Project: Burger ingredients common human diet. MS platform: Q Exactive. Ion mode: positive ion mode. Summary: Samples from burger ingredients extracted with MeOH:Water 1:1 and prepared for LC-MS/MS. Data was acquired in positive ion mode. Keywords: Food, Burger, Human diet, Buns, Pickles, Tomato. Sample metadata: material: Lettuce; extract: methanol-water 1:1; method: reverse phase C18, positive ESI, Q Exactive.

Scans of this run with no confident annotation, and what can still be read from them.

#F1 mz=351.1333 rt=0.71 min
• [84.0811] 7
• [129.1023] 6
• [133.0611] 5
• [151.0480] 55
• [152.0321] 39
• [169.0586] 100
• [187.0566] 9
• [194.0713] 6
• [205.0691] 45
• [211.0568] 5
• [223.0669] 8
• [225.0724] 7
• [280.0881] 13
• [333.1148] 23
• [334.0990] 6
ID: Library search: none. Formula: undetermined. Fragments with one fitting formula: 129.1023 C6H13N2O+, 84.0811 C5H10N+.

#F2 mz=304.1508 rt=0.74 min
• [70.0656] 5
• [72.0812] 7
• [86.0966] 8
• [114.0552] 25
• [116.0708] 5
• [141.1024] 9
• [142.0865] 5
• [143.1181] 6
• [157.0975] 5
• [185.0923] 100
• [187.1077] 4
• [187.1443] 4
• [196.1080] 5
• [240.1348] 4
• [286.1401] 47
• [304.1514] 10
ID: Likely Nicotianamine, NC(CCNC(CCN1CCC1C(=O)O)C(=O)O)C(=O)O (C12H21N3O6, [M+H]+). Class: Carboxylic acids and derivatives. (p = 0.74).
Ranked candidates for C12H21N3O6 [M+H]+: Nicotianamine, NC(CCNC(CCN1CCC1C(=O)O)C(=O)O)C(=O)O: 0.74 | not listed: 0.26
Peaks: 70.0656: C4H8N+ | 72.0812: C4H10N+ | 86.0966: C5H12N+ | 114.0552: C5H8NO2+ (loss of C7H14N2O4) | 116.0708: C5H10NO2+ (loss of C7H12N2O4) | 141.1024: C7H13N2O+ (loss of C5H9NO5) | 142.0865: C7H12NO2+ (loss of C5H10N2O4) | 143.1181: C7H15N2O+ (loss of C5H7NO5) | 157.0975: C7H13N2O2+ (loss of C5H9NO4) | 185.0923: C8H13N2O3+ (loss of C4H9NO3) | 187.1077: C8H15N2O3+ (loss of C4H7NO3) | 187.1443: C9H19N2O2+ (loss of C3H3NO4) | 196.1080: C9H14N3O2+ (loss of C3H8O4) | 240.1348: C11H18N3O3+ (loss of CH2O2 + H2O) | 286.1401: C12H20N3O5+ (loss of H2O) | 304.1514: precursor

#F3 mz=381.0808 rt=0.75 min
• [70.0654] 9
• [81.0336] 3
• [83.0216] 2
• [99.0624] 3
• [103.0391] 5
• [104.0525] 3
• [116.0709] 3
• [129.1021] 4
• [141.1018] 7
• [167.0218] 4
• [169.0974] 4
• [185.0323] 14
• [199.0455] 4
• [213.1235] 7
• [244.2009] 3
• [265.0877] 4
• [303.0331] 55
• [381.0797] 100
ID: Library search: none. Formula: undetermined. Neutral losses: C6H6 to 303.0331. Fragments with one fitting formula: 169.0974 C8H13N2O2+, 129.1021 C6H13N2O+, 116.0709 C5H10NO2+, 103.0391 C4H7O3+, 70.0654 C4H8N+.

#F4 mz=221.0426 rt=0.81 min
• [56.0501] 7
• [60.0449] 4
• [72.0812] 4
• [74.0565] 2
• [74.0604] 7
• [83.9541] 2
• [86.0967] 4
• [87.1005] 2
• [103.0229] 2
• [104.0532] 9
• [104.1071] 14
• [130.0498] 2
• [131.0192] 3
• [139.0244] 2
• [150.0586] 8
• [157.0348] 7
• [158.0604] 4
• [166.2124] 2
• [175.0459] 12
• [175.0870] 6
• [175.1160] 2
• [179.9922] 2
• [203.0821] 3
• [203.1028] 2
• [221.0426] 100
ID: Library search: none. Formula: undetermined. Fragments with one fitting formula: 130.0498 C5H8NO3+, 74.0604 C3H8NO+, 72.0812 C4H10N+, 60.0449 C2H6NO+, 56.0501 C3H6N+.

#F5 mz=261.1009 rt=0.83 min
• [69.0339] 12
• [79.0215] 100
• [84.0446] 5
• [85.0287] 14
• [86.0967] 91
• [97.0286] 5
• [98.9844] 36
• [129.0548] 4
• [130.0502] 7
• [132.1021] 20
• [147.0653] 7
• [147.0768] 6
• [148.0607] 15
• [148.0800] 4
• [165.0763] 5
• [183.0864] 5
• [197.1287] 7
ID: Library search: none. Formula: undetermined. Fragments with one fitting formula: 147.0768 C5H11N2O3+, 132.1021 C6H14NO2+, 130.0502 C5H8NO3+, 86.0967 C5H12N+, 85.0287 C4H5O2+, 84.0446 C4H6NO+, 69.0339 C4H5O+.

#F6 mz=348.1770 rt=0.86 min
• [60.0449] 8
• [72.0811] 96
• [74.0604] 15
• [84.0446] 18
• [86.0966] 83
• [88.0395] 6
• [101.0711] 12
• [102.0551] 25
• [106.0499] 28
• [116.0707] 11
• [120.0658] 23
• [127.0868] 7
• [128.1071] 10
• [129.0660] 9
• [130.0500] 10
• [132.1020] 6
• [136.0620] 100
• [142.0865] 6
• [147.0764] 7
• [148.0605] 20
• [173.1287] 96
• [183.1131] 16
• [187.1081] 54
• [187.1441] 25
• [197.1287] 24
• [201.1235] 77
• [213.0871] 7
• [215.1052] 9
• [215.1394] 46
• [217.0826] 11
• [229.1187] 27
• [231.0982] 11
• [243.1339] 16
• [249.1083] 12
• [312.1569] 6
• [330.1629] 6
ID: C14H26N3O7+; most likely C14H25N3O7 as [M+H]+. No structure assigned. Class: Polypeptides. (p = 0.92).
Ranked candidates for C14H25N3O7 [M+H]+: Leu-Ser-Glu, CC(C)CC(N)C(=O)NC(CO)C(=O)NC(CCC(=O)O)C(=O)O: 0.14 | not listed: 0.86
Peaks: 60.0449: C2H6NO+ | 72.0811: C4H10N+ | 74.0604: C3H8NO+ | 84.0446: C4H6NO+ | 86.0966: C5H12N+ | 88.0395: C3H6NO2+ | 101.0711: C4H9N2O+ | 102.0551: C4H8NO2+ | 106.0499: C3H8NO3+ | 116.0707: C5H10NO2+ | 120.0658: C4H10NO3+ | 127.0868: C6H11N2O+ | 128.1071: C7H14NO+ | 129.0660: C5H9N2O2+ | 130.0500: C5H8NO3+ | 132.1020: C6H14NO2+ | 142.0865: C7H12NO2+ | 147.0764: C5H11N2O3+ | 148.0605: C5H10NO4+ | 173.1287: C8H17N2O2+ (loss of C6H9NO5) | 183.1131: C9H15N2O2+ (loss of C5H11NO5) | 187.1081: C8H15N2O3+ (loss of C6H11NO4) | 187.1441: C9H19N2O2+ (loss of C5H7NO5) | 197.1287: C10H17N2O2+ (loss of C4H9NO5) | 201.1235: C9H17N2O3+ (loss of C5H9NO4) | 213.0871: C9H13N2O4+ (loss of C5H13NO3) | 215.1394: C10H19N2O3+ (loss of C4H7NO4) | 217.0826: C8H13N2O5+ (loss of C6H13NO2) | 229.1187: C10H17N2O4+ (loss of C4H9NO3) | 231.0982: C9H15N2O5+ (loss of C5H11NO2) | 243.1339: C11H19N2O4+ (loss of C3H7NO3) | 249.1083: C9H17N2O6+ (loss of C5H9NO) | 312.1569: C14H22N3O5+ (loss of 2 H2O)

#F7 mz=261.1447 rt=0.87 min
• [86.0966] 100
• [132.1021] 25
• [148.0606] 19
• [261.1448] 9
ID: [M+H]+ of C11H20N2O5; probably Leu-Glu, CC(C)CC(N)C(=O)NC(CCC(=O)O)C(=O)O or a near isomer. Class: Carboxylic acids and derivatives. (p = 0.86).
Ranked candidates for C11H20N2O5 [M+H]+: Leu-Glu, CC(C)CC(N)C(=O)NC(CCC(=O)O)C(=O)O: 0.86 | not listed: 0.14
Peaks: 86.0966: C5H12N+ (loss of C6H9NO5) | 132.1021: C6H14NO2+ (loss of C5H7NO3) | 148.0606: C5H10NO4+ (loss of C6H11NO) | 261.1448: precursor

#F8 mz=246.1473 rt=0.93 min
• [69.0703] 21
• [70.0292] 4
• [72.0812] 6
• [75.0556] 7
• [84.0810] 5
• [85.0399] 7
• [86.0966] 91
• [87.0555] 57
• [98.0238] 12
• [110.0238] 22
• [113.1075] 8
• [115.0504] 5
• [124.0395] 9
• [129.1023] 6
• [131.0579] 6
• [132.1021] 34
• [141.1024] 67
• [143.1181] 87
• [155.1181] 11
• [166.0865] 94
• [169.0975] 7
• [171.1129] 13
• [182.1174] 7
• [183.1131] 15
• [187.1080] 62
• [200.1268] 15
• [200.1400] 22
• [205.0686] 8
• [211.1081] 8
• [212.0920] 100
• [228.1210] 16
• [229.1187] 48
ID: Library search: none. Formula: undetermined. Fragments with one fitting formula: 132.1021 C6H14NO2+, 124.0395 C6H6NO2+, 113.1075 C6H13N2+, 110.0238 C5H4NO2+, 98.0238 C4H4NO2+, 86.0966 C5H12N+, 72.0812 C4H10N+, 69.0703 C5H9+.

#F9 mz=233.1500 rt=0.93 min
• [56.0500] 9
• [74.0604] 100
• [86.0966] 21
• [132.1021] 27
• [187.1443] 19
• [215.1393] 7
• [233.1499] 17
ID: C10H21N2O4+; most likely C10H20N2O4 as [M+H]+. No structure assigned. Class: Carboxylic acids and derivatives. (p = 0.99).
Ranked candidates for C10H20N2O4 [M+H]+: Threonylleucine, CC(C)CC(NC(=O)C(N)C(C)O)C(=O)O: 0.30 | Thr-Ile, CCC(C)C(NC(=O)C(N)C(C)O)C(=O)O: 0.10 | not listed: 0.60
Peaks: 56.0500: C3H6N+ (loss of C7H15NO4) | 74.0604: C3H8NO+ (loss of C7H13NO3) | 86.0966: C5H12N+ (loss of C5H9NO4) | 132.1021: C6H14NO2+ (loss of C4H7NO2) | 187.1443: C9H19N2O2+ (loss of CH2O2) | 215.1393: C10H19N2O3+ (loss of H2O) | 233.1499: precursor

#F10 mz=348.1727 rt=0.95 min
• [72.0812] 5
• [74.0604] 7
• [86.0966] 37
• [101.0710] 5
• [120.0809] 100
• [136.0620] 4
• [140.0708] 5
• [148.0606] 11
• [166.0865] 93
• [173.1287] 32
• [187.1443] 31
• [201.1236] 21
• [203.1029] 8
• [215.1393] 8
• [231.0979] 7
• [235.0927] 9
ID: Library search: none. Formula: undetermined. Fragments with one fitting formula: 173.1287 C8H17N2O2+, 148.0606 C5H10NO4+, 120.0809 C8H10N+, 101.0710 C4H9N2O+, 86.0966 C5H12N+, 74.0604 C3H8NO+, 72.0812 C4H10N+.

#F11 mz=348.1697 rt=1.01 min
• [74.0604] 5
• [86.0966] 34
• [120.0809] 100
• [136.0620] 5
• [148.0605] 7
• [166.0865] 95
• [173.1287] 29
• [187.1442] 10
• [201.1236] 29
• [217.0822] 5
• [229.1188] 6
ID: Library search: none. Formula: undetermined. Fragments with one fitting formula: 173.1287 C8H17N2O2+, 148.0605 C5H10NO4+, 136.0620 C5H6N5+, 120.0809 C8H10N+, 86.0966 C5H12N+.

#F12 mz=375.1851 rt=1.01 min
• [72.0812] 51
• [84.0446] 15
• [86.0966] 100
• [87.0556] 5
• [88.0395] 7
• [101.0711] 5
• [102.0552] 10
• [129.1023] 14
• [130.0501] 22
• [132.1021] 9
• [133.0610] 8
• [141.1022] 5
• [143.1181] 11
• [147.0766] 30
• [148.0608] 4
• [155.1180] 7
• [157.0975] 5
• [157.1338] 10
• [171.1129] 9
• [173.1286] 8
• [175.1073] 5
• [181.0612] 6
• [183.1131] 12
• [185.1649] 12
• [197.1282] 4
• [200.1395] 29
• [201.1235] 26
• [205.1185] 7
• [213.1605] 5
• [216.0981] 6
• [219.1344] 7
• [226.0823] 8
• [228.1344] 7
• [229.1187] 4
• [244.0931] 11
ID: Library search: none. Formula candidates: C13H28N4NaO7+ (score 0.08, explains 100%). Fragments with one fitting formula: 173.1286 C8H17N2O2+, 171.1129 C8H15N2O2+, 157.1338 C8H17N2O+, 157.0975 C7H13N2O2+, 155.1180 C8H15N2O+, 147.0766 C5H11N2O3+, 143.1181 C7H15N2O+, 132.1021 C6H14NO2+, 130.0501 C5H8NO3+, 129.1023 C6H13N2O+, 102.0552 C4H8NO2+, 101.0711 C4H9N2O+, 88.0395 C3H6NO2+, 87.0556 C3H7N2O+, 86.0966 C5H12N+, 84.0446 C4H6NO+, 72.0812 C4H10N+.

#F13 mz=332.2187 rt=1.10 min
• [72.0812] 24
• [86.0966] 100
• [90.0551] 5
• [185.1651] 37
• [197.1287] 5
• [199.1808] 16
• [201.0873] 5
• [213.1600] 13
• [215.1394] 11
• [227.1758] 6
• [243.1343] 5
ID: C15H30N3O5+; most likely C15H29N3O5 as [M+H]+. No structure assigned. Class: Polypeptides. (p = 0.99).
Ranked candidates for C15H29N3O5 [M+H]+: Ile-Ile-Ser, CCC(C)C(N)C(=O)NC(C(=O)NC(CO)C(=O)O)C(C)CC: 0.09 | Ile-Leu-Ser, CCC(C)C(N)C(=O)NC(CC(C)C)C(=O)NC(CO)C(=O)O: 0.08 | Leu-Ile-Ser, CCC(C)C(NC(=O)C(N)CC(C)C)C(=O)NC(CO)C(=O)O: 0.07 | Leu-Leu-Ser, CC(C)CC(N)C(=O)NC(CC(C)C)C(=O)NC(CO)C(=O)O: 0.05 | not listed: 0.71
Peaks: 72.0812: C4H10N+ | 86.0966: C5H12N+ | 90.0551: C3H8NO2+ | 185.1651: C10H21N2O+ (loss of C5H9NO4) | 197.1287: C10H17N2O2+ (loss of C5H13NO3) | 199.1808: C11H23N2O+ (loss of C4H7NO4) | 201.0873: C8H13N2O4+ (loss of C7H17NO) | 213.1600: C11H21N2O2+ (loss of C4H9NO3) | 215.1394: C10H19N2O3+ (loss of C5H11NO2) | 227.1758: C12H23N2O2+ (loss of C3H7NO3) | 243.1343: C11H19N2O4+ (loss of C4H11NO)

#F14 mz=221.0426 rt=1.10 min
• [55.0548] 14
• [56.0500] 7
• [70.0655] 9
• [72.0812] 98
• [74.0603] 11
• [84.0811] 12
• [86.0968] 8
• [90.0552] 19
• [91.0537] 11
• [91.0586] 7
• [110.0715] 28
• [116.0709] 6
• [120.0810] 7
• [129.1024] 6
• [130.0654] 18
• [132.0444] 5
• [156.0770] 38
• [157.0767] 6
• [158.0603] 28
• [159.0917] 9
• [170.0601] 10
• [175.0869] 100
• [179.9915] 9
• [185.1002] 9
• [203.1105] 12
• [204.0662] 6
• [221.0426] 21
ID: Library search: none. Formula: undetermined. Fragments with one fitting formula: 156.0770 C6H10N3O2+, 116.0709 C5H10NO2+, 110.0715 C5H8N3+, 90.0552 C3H8NO2+, 74.0603 C3H8NO+, 72.0812 C4H10N+, 70.0655 C4H8N+, 56.0500 C3H6N+, 55.0548 C4H7+.

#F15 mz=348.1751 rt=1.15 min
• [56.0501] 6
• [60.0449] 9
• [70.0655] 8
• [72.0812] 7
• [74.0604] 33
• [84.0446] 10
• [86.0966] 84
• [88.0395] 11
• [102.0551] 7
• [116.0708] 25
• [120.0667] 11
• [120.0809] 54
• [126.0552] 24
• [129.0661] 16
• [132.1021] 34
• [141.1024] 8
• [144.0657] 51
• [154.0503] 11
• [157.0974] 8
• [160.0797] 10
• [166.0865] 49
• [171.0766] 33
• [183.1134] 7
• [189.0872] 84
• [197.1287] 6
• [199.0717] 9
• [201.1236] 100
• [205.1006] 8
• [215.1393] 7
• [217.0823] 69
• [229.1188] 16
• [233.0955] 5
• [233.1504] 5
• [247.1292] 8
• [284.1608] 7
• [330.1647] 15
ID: Ion formula probably C14H26N3O7+. (p = 0.60).
Peaks: 56.0501: C3H6N+ | 60.0449: C2H6NO+ | 70.0655: C4H8N+ | 72.0812: C4H10N+ | 74.0604: C3H8NO+ | 84.0446: C4H6NO+ | 86.0966: C5H12N+ | 88.0395: C3H6NO2+ | 102.0551: C4H8NO2+ | 116.0708: C5H10NO2+ | 120.0809: C8H10N+ | 126.0552: C6H8NO2+ | 129.0661: C5H9N2O2+ | 132.1021: C6H14NO2+ | 141.1024: C7H13N2O+ | 144.0657: C6H10NO3+ | 154.0503: C7H8NO3+ (loss of C7H18N2O4) | 157.0974: C7H13N2O2+ (loss of C7H13NO5) | 166.0865: C9H12NO2+ (loss of C5H14N2O5) | 171.0766: C7H11N2O3+ (loss of C7H15NO4) | 183.1134: C9H15N2O2+ (loss of C5H11NO5) | 189.0872: C7H13N2O4+ (loss of C7H13NO3) | 197.1287: C10H17N2O2+ (loss of C4H9NO5) | 199.0717: C8H11N2O4+ (loss of C6H15NO3) | 201.1236: C9H17N2O3+ (loss of C5H9NO4) | 215.1393: C10H19N2O3+ (loss of C4H7NO4) | 217.0823: C8H13N2O5+ (loss of C6H13NO2) | 229.1188: C10H17N2O4+ (loss of C4H9NO3) | 233.1504: C10H21N2O4+ (loss of C4H5NO3) | 247.1292: C10H19N2O5+ (loss of C4H7NO2) | 284.1608: C13H22N3O4+ (loss of CH2O2 + H2O)

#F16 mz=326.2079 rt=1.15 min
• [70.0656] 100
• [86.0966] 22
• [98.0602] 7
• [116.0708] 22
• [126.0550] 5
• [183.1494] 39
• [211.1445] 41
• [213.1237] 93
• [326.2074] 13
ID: [M+H]+ of C16H27N3O4; a weak lead is Ile-Pro-Pro, CCC(C)C(N)C(=O)N1CCCC1C(=O)N1CCCC1C(=O)O or something close to it. Class: Polypeptides. (p = 0.57).
Ranked candidates for C16H27N3O4 [M+H]+: Ile-Pro-Pro, CCC(C)C(N)C(=O)N1CCCC1C(=O)N1CCCC1C(=O)O: 0.57 | Leu-Pro-Pro, CC(C)CC(N)C(=O)N1CCCC1C(=O)N1CCCC1C(=O)O: 0.13 | not listed: 0.30
Peaks: 70.0656: C4H8N+ | 86.0966: C5H12N+ | 98.0602: C5H8NO+ | 116.0708: C5H10NO2+ | 126.0550: C6H8NO2+ | 183.1494: C10H19N2O+ (loss of C6H9NO3) | 211.1445: C11H19N2O2+ (loss of C5H9NO2) | 213.1237: C10H17N2O3+ (loss of C6H11NO) | 326.2074: precursor
